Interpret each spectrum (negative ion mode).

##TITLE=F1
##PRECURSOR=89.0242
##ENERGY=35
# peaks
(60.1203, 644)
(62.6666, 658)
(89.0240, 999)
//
Composition C3H5O3-; not identified further. Possibly formed in the source. It comes off at 883 s.

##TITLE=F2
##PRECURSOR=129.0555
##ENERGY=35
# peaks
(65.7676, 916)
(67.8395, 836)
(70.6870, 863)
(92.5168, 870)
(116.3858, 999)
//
Tentative composition C6H9O3-. A better scan would help confirm this. Some main peaks are unassigned, so the spectrum may be mixed. It comes off at 891 s.

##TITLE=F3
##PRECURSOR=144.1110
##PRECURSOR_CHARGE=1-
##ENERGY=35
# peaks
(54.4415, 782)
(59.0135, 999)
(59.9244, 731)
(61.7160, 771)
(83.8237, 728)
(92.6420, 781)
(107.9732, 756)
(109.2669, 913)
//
Tentative composition C8H15O2-. The selected precursor is its M+1 isotope peak. It comes off at 886 s.

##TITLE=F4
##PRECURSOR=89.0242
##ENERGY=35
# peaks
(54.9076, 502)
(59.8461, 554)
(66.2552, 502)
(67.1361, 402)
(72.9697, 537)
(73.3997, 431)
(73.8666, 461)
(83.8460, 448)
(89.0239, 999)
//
Composition C3H5O3-; not identified further. Possibly formed in the source. Some main peaks are unassigned, so the spectrum may be mixed. It comes off at 888 s.

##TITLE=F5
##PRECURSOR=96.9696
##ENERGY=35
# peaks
(53.2306, 78)
(60.9928, 999) CHO3- (loss of HCl)
(78.9587, 818) CClO2- (loss of H2O)
(82.2209, 80)
(94.0565, 82)
//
Ion CH2ClO3-, likely [M-H]- of CH3ClO3; structure open. A better scan would help confirm this. Confidence 0.79. It comes off at 887 s.
Ranked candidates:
  chloromethanetriol, OC(O)(O)Cl as [M-H]-: 0.21
  Carbonic acid, O=C(O)O as [M+Cl]-: 0.08
  something else: 0.71

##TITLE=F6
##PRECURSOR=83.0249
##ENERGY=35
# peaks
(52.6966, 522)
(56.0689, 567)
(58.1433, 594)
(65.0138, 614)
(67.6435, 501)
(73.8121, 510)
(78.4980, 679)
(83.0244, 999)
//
Tentative composition C3H3N2O-. A better scan would help confirm this. Some main peaks are unassigned, so the spectrum may be mixed. It comes off at 886 s.

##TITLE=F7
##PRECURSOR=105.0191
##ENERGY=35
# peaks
(59.0135, 999) C2H3O2- (loss of CH2O2)
//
Composition C3H5O4-; not identified further. A better scan would help confirm this. Confidence 0.98. It comes off at 884 s.

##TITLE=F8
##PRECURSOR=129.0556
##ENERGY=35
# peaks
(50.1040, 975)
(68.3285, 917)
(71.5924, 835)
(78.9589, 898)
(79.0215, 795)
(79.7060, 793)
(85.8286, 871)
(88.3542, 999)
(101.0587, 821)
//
Composition C6H9O3-; not identified further. A better scan would help confirm this. Some main peaks are unassigned, so the spectrum may be mixed. It comes off at 885 s.

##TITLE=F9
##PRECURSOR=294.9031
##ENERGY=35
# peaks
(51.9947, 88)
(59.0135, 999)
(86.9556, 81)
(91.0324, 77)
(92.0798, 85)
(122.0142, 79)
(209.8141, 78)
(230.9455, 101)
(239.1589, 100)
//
Reads as salt cluster ion (C4H6O8ClK2-). A better scan would help confirm this. Confidence 0.95. It comes off at 884 s.

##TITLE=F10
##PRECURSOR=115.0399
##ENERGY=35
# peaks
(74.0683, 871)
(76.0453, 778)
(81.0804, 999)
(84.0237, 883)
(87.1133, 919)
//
Composition C5H7O3-; not identified further. A better scan would help confirm this. Some main peaks are unassigned, so the spectrum may be mixed. The spectrum may be mixed. It comes off at 891 s.

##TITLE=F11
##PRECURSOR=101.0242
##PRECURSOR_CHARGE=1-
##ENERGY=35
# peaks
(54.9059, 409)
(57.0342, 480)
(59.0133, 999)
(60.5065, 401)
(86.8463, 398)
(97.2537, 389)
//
Tentative composition C4H5O3-. Some main peaks are unassigned, so the spectrum may be mixed. It comes off at 884 s.

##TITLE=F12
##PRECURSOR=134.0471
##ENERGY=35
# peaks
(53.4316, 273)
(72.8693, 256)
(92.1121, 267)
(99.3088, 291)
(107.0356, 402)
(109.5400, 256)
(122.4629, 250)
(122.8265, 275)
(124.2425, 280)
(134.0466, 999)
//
Composition C5H4N5-; not identified further. A better scan would help confirm this. Some main peaks are unassigned, so the spectrum may be mixed. It comes off at 886 s.

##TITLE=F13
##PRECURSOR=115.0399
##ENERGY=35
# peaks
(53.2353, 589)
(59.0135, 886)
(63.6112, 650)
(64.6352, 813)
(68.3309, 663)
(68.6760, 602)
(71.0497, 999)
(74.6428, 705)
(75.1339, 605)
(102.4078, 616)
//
Ion C5H7O3-, likely [M-H]- of C5H8O3; structure open. Some main peaks are unassigned, so the spectrum may be mixed. The spectrum may be mixed. It comes off at 885 s.

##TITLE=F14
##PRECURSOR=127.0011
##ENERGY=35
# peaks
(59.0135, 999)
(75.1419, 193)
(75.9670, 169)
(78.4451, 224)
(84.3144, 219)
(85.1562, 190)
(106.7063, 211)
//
Tentative composition C3H4NaO4-. This ion alone may not settle the call. Some main peaks are unassigned, so the spectrum may be mixed. It comes off at 889 s.

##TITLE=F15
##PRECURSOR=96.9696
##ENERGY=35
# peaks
(50.2805, 80)
(55.2142, 67)
(55.4927, 70)
(56.5942, 72)
(60.6473, 93)
(60.9927, 999) CHO3- (loss of HCl)
(73.7414, 71)
(78.9586, 953) CClO2- (loss of H2O)
(93.6221, 75)
//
Ion CH2ClO3-, likely [M-H]- of CH3ClO3; structure open. A better scan would help confirm this. Confidence 0.80. It comes off at 882 s.
Ranked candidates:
  chloromethanetriol, OC(O)(O)Cl as [M-H]-: 0.28
  Carbonic acid, O=C(O)O as [M+Cl]-: 0.06
  something else: 0.66

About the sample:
Source: Vibrio cholerae
Acquired on: Thermo Fusion Orbitrap
This injection: material: bacterial cells; strain: N16961 background; method: hilic neg; factor: mutanat; sample source: Bacterial origin
Dataset: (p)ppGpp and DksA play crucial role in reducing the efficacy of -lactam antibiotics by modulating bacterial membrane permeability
